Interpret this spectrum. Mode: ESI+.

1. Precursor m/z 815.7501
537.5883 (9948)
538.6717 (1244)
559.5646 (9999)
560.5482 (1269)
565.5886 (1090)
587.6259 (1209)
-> Best ion formula, uncertain: C51H100NaO5+. Another ion of the same compound would help confirm this. RT = 29.0 min

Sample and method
Source: Homo sapiens
MS platform: LTQ Orbitrap Velos
Treatment: viral protein M plasmid
Time: 48 h
Strain: HEK293T
Material: cells
Data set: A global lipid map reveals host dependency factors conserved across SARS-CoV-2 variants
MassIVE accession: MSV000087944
